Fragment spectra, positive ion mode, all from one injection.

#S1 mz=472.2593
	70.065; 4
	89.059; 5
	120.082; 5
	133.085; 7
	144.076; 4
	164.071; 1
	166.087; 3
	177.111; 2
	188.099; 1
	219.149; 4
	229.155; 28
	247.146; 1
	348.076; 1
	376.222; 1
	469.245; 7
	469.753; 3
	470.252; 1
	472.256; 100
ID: By mass alone: 144.076 C5H10N3O2+, 89.059 C4H9O2+, 70.065 C4H8N+. Retention 4.0 min.

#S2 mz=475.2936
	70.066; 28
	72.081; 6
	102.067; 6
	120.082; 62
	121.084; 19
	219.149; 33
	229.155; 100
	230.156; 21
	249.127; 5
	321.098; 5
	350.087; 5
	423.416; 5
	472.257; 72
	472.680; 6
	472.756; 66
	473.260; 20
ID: C25H39N4O5+; most likely C25H38N4O5 as [M+H]+. No structure assigned. Retention 4.0 min.

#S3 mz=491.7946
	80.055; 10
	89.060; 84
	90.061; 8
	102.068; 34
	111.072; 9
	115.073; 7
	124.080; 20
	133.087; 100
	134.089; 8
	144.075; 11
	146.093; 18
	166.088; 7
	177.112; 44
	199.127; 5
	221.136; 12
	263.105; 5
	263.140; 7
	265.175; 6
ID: By mass alone: 146.093 C5H12N3O2+, 89.060 C4H9O2+. Retention 4.0 min.

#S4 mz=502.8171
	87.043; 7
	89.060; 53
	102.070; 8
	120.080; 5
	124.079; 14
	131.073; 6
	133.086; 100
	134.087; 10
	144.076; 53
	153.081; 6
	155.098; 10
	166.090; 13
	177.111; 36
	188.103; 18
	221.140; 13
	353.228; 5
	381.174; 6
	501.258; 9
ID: By mass alone: 144.076 C5H10N3O2+, 133.086 C6H13O3+, 89.060 C4H9O2+. Retention 4.0 min.

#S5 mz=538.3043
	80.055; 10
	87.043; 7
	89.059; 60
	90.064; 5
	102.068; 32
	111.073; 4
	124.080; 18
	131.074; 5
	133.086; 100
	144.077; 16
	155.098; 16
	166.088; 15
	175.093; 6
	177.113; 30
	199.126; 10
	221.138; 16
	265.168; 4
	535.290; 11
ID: By mass alone: 133.086 C6H13O3+, 89.059 C4H9O2+. Retention 4.1 min.

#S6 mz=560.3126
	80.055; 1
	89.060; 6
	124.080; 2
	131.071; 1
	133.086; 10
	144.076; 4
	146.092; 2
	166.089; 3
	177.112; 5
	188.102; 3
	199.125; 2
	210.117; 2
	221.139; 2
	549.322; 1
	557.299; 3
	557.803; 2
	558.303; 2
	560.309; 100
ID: By mass alone: 146.092 C5H12N3O2+, 144.076 C5H10N3O2+, 133.086 C6H13O3+, 89.060 C4H9O2+. Retention 4.1 min.

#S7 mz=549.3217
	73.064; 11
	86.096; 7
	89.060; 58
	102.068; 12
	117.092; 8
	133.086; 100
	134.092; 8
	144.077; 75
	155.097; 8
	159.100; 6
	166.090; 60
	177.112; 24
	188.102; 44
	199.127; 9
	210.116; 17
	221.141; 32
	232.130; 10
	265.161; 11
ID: By mass alone: 133.086 C6H13O3+, 89.060 C4H9O2+, 73.064 C4H9O+. Retention 4.1 min.

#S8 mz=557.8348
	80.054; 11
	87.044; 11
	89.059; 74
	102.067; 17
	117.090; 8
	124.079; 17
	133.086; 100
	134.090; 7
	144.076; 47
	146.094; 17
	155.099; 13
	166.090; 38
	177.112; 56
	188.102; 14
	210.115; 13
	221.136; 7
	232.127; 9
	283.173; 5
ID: By mass alone: 144.076 C5H10N3O2+, 133.086 C6H13O3+, 89.059 C4H9O2+, 87.044 C4H7O2+. Retention 4.1 min.

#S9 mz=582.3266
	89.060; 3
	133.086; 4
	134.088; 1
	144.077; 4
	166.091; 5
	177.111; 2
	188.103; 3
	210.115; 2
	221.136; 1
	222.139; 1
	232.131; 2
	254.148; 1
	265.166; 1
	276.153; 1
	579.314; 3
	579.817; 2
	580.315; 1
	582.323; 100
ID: By mass alone: 133.086 C6H13O3+, 89.060 C4H9O2+. Retention 4.1 min.

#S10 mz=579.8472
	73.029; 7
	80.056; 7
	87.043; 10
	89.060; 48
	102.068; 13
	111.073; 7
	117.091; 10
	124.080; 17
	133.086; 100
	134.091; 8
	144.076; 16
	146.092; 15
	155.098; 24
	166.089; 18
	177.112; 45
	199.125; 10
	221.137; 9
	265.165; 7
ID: By mass alone: 146.092 C5H12N3O2+, 144.076 C5H10N3O2+, 133.086 C6H13O3+, 117.091 C6H13O2+, 89.060 C4H9O2+, 73.029 C3H5O2+. Retention 4.2 min.

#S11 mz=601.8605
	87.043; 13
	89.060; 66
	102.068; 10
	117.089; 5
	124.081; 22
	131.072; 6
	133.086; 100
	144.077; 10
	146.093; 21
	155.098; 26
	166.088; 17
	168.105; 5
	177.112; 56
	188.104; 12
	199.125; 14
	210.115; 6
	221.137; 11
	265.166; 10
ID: By mass alone: 144.077 C5H10N3O2+, 133.086 C6H13O3+, 89.060 C4H9O2+. Retention 4.2 min.

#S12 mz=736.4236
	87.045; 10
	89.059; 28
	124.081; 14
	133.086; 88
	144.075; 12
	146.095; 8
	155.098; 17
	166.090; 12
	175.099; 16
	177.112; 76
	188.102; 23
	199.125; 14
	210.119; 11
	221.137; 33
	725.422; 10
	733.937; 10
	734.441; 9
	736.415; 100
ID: By mass alone: 133.086 C6H13O3+, 89.059 C4H9O2+. Retention 4.3 min.

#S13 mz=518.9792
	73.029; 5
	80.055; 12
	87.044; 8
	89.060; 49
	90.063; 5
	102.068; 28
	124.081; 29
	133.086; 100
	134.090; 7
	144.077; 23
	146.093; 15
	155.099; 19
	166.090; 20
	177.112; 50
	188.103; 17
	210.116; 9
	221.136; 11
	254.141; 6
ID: By mass alone: 144.077 C5H10N3O2+, 133.086 C6H13O3+, 89.060 C4H9O2+, 87.044 C4H7O2+. Retention 4.4 min.

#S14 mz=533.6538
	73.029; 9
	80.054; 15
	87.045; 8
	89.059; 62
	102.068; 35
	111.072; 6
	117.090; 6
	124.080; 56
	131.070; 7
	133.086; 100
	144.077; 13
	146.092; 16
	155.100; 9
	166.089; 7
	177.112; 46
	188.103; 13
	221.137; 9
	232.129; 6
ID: By mass alone: 146.092 C5H12N3O2+, 144.077 C5H10N3O2+, 133.086 C6H13O3+, 131.070 C6H11O3+, 117.090 C6H13O2+, 89.059 C4H9O2+, 73.029 C3H5O2+. Retention 4.4 min.

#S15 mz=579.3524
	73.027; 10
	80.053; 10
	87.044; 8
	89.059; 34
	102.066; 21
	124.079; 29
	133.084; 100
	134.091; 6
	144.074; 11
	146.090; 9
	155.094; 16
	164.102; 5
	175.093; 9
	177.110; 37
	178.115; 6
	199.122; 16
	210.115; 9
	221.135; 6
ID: By mass alone: 102.066 C3H8N3O+, 87.044 C4H7O2+. Retention 4.5 min.

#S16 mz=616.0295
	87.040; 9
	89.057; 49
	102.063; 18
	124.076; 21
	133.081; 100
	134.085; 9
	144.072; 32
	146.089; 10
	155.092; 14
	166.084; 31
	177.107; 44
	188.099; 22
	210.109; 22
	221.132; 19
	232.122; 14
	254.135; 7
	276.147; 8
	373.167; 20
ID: By mass alone: 155.092 C6H11N4O+, 124.076 C7H10NO+. Retention 4.5 min.

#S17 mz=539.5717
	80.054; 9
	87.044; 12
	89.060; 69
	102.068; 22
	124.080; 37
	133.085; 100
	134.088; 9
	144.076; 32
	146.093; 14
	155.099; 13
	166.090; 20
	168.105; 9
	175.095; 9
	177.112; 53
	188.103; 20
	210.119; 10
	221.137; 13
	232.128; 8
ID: By mass alone: 89.060 C4H9O2+, 87.044 C4H7O2+. Retention 4.6 min.

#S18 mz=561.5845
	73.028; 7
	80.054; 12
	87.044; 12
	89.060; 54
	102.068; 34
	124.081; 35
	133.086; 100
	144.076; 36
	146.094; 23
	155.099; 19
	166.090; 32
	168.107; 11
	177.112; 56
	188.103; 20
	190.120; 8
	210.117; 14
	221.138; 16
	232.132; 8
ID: By mass alone: 144.076 C5H10N3O2+, 133.086 C6H13O3+, 89.060 C4H9O2+, 87.044 C4H7O2+, 73.028 C3H5O2+. Retention 4.6 min.

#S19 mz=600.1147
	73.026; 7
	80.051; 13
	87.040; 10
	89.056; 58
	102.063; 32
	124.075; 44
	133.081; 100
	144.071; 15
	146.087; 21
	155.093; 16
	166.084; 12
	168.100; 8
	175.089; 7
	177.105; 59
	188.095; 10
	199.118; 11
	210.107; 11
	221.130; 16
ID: By mass alone: 155.093 C6H11N4O+, 124.075 C7H10NO+. Retention 4.7 min.

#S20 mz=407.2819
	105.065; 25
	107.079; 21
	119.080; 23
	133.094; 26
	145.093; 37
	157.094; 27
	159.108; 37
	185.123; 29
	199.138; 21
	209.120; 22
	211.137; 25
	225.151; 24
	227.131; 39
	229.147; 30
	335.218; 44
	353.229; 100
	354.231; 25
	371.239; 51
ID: Composition C24H39O5+; not identified further. A better scan would help confirm this. Some main peaks are unassigned, so the spectrum may be mixed. Retention 4.9 min.

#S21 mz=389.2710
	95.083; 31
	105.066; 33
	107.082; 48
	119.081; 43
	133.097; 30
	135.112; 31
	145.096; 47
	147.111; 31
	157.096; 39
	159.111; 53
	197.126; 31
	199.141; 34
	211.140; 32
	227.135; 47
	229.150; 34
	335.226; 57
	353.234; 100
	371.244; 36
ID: Composition C24H37O4+; not identified further. A better scan would help confirm this. Some main peaks are unassigned, so the spectrum may be mixed. Retention 4.9 min.

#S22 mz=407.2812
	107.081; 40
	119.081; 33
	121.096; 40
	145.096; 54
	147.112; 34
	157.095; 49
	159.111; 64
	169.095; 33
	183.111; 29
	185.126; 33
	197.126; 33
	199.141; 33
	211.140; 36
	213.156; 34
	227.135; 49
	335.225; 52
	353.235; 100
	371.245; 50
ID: By mass alone: 147.112 C6H15N2O2+, 119.081 C4H11N2O2+, 107.081 C3H11N2O2+. Retention 4.9 min.

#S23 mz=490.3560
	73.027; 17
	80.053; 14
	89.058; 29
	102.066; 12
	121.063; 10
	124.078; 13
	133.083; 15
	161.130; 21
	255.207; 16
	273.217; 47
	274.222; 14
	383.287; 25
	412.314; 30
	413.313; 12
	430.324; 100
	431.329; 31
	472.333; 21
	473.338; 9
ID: Composition C29H48NO5+; not identified further. A better scan would help confirm this. Some main peaks are unassigned, so the spectrum may be mixed. Retention 4.9 min.

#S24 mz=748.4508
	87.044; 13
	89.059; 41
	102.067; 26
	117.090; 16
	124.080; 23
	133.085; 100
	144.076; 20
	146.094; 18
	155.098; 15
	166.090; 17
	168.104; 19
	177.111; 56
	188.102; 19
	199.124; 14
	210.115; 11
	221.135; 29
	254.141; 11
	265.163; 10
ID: Tentative composition C32H66N3O16+. Retention 5.0 min.
Ranked candidates for C32H65N3O16 [M+H]+: [N-]=[N+]=NCCOCCOCCOCCOCCOCCOCCOCCOCCOCCOCCOCCOCCOCCOCCOCCO: 0.46; something else: 0.54
Annotated peaks: m/z 87.044 C4H7O2+; m/z 89.059 C4H9O2+; m/z 133.085 C6H13O3+; m/z 144.076 C5H10N3O2+; m/z 188.102 C7H14N3O3+; m/z 210.115 C14H14N2+•; m/z 254.141 C16H18N2O+•

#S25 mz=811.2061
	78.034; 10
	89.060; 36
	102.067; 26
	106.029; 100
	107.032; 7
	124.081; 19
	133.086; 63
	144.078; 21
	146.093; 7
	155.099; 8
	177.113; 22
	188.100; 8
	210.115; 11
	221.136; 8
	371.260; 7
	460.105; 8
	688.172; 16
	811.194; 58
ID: Tentatively inositol hexanicotinate, O=C(OC1C(OC(=O)c2cccnc2)C(OC(=O)c2cccnc2)C(OC(=O)c2cccnc2)C(OC(=O)c2cccnc2)C1OC(=O)c1cccnc1)c1cccnc1 (C42H30N6O12, [M+H]+). Likely class: Carboxylic acids and derivatives. Retention 5.0 min.
Ranked candidates for C42H30N6O12 [M+H]+: inositol hexanicotinate, O=C(OC1C(OC(=O)c2cccnc2)C(OC(=O)c2cccnc2)C(OC(=O)c2cccnc2)C(OC(=O)c2cccnc2)C1OC(=O)c1cccnc1)c1cccnc1: 0.56; O=C(OC1C(OC(=O)c2cccnc2)C(OC(=O)c2cccnc2)C(OC(=O)c2cccnc2)C(OC(=O)c2cccnc2)C1OC(=O)c1cccnc1)c1ccncc1: 0.09; O=C(OC1C(OC(=O)c2cccnc2)C(OC(=O)c2cccnc2)C(OC(=O)c2ccccn2)C(OC(=O)c2cccnc2)C1OC(=O)c1cccnc1)c1cccnc1: 0.08; something else: 0.27
Annotated peaks: m/z 78.034 C5H4N+; m/z 106.029 C6H4NO+; m/z 210.115 C14H14N2+•; m/z 688.172 C41H26N3O8+ (loss of CH5N3O4); m/z 811.194 C42H31N6O12+ precursor

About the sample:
Organism or sample type: Homo sapiens
MS platform: maXis
Preparation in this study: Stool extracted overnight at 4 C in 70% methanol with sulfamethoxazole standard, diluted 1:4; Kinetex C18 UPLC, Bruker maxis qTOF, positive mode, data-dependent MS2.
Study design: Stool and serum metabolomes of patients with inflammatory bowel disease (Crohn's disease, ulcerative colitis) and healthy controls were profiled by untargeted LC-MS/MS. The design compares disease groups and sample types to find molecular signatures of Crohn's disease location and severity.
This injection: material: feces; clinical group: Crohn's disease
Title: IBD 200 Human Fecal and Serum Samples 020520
